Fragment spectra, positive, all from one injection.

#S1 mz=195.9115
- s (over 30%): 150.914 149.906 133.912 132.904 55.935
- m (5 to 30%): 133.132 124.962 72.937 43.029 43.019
Likely inorganic or metal-containing ion.

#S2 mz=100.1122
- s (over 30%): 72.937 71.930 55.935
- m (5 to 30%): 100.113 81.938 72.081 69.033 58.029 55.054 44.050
Ion C6H14N+, likely [M+H]+ of C6H13N; structure open. Some main peaks are unassigned, so the spectrum may be mixed.

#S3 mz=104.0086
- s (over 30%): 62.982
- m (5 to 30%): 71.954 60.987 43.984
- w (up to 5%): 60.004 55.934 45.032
Likely inorganic or metal-containing ion.

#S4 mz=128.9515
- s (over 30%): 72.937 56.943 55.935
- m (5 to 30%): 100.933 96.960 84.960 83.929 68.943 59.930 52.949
Likely inorganic or metal-containing ion.

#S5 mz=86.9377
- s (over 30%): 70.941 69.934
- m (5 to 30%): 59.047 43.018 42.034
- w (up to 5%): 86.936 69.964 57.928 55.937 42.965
Unknown.

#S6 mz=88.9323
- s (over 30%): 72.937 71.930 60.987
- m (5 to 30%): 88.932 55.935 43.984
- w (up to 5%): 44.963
Likely inorganic or metal-containing ion.

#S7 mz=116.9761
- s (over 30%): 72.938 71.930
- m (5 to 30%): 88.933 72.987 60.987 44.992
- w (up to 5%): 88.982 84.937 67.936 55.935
Likely inorganic or metal-containing ion.

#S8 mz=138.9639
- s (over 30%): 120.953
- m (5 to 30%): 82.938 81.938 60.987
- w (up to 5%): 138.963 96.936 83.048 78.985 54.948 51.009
Likely inorganic or metal-containing ion.

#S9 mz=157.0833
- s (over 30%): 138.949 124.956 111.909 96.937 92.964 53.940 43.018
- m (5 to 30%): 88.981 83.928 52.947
No confident match or formula.

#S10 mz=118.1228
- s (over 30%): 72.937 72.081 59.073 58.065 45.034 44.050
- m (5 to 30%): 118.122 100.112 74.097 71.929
[M+H]+ of C6H15NO, probably N,N-Diethylethanolamine, CCN(CC)CCO. Likely class: Organonitrogen compounds.
Peaks: 44.050: C2H6N+; 45.034: C2H5O+; 58.065: C3H8N+; 72.081: C4H10N+; 74.097: C4H12N+; 100.112: C6H14N+; 118.122: precursor
Candidates for C6H15NO [M+H]+, with the chance of each: N,N-Diethylethanolamine, CCN(CC)CCO 0.79; something else 0.21

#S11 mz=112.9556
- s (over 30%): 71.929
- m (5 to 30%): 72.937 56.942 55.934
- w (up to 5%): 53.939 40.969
Likely inorganic or metal-containing ion.

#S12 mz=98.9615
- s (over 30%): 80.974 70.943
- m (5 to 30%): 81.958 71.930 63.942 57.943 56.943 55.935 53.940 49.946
Likely inorganic or metal-containing ion.

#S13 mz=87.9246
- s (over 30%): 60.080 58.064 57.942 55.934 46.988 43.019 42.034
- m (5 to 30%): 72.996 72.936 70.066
No annotation.

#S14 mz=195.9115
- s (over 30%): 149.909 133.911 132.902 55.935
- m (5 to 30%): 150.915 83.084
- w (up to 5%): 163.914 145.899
Likely inorganic or metal-containing ion.

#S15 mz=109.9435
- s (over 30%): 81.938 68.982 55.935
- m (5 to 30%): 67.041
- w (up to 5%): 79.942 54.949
Likely inorganic or metal-containing ion.

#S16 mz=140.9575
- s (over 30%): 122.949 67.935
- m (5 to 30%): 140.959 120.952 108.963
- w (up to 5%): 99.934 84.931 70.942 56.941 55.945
Likely inorganic or metal-containing ion.

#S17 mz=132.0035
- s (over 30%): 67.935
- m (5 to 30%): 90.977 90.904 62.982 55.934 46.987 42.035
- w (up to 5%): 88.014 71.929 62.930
Likely inorganic or metal-containing ion.

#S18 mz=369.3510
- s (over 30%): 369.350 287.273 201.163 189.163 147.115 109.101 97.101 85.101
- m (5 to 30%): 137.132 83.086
Likely Cholesterol, CC(C)CCCC(C)C1CCC2C3CC=C4CC(O)CCC4(C)C3CCC12C or a close isomer (C27H46O, [M+H-H2O]+). Likely class: Steroids and steroid derivatives.
Peaks: 83.086: C6H11+; 85.101: C6H13+; 97.101: C7H13+; 109.101: C8H13+; 137.132: C10H17+; 189.163: C14H21+; 201.163: C15H21+; 287.273: C21H35+; 369.350: precursor
Candidates, with the chance of each: Cholesterol, CC(C)CCCC(C)C1CCC2C3CC=C4CC(O)CCC4(C)C3CCC12C as [M+H-H2O]+ 0.17; Cholesta-3,5-diene, CC(C)CCCC(C)C1CCC2C3CC=C4C=CCCC4(C)C3CCC12C as [M+H]+ 0.09; CC(C)CCCC(C)C1CCC2C3C(O)CC4=CCCCC4(C)C3CCC12C as [M+H-H2O]+ 0.03; C=C(CCC(C)C1CCC2C3CC=C4CCCCC4C3CCC12C)C(C)C as [M+H]+ (in silico) 0.03; something else 0.68

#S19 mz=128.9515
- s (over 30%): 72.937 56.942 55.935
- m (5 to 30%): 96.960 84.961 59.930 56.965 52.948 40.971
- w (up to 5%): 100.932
Likely inorganic or metal-containing ion.

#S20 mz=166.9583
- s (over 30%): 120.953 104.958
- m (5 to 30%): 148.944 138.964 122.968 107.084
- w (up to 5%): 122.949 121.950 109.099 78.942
Likely inorganic or metal-containing ion.

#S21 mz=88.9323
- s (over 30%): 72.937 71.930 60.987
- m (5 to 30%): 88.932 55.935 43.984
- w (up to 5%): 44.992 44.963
Likely inorganic or metal-containing ion.

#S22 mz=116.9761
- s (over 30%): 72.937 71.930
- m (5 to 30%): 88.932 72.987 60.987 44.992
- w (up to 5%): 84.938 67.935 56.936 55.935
Likely inorganic or metal-containing ion.

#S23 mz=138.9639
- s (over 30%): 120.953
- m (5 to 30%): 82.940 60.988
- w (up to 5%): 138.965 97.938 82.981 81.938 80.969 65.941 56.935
Likely inorganic or metal-containing ion.

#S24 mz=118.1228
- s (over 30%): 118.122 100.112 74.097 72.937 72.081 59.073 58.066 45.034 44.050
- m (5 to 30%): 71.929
[M+H]+ of C6H15NO, probably N,N-Diethylethanolamine, CCN(CC)CCO.
Peaks: 44.050: C2H6N+; 45.034: C2H5O+; 58.066: C3H8N+; 72.081: C4H10N+; 74.097: C4H12N+; 100.112: C6H14N+; 118.122: precursor
Candidates for C6H15NO [M+H]+, with the chance of each: N,N-Diethylethanolamine, CCN(CC)CCO 0.79; something else 0.21

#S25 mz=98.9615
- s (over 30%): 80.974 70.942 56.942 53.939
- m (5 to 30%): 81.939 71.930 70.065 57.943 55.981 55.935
Likely inorganic or metal-containing ion.

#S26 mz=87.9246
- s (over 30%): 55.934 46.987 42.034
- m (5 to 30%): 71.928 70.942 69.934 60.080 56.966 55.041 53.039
Likely inorganic or metal-containing ion.

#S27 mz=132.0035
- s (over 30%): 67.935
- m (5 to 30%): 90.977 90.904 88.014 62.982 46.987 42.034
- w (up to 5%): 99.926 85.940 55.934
Likely inorganic or metal-containing ion.

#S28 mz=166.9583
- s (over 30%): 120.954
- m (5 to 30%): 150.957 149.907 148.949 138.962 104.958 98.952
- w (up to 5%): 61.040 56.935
Likely inorganic or metal-containing ion.

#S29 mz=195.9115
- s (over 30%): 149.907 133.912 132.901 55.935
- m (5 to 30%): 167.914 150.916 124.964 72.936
Likely inorganic or metal-containing ion.

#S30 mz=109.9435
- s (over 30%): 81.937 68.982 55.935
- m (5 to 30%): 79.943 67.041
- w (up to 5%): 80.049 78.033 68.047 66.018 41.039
Likely inorganic or metal-containing ion.

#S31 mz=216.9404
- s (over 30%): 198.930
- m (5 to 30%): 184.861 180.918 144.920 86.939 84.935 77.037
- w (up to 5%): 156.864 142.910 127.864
Likely inorganic or metal-containing ion.

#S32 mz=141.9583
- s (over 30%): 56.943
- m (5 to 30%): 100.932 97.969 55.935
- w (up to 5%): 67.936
Likely inorganic or metal-containing ion.

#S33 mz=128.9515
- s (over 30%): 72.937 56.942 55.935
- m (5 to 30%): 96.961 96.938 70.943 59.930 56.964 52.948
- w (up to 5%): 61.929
Likely inorganic or metal-containing ion.

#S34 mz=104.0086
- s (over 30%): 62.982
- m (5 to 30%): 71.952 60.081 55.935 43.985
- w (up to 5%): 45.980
Likely inorganic or metal-containing ion.

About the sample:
Species: Homo sapiens
Acquired on: 6545 Q-TOF LC/MS
Title: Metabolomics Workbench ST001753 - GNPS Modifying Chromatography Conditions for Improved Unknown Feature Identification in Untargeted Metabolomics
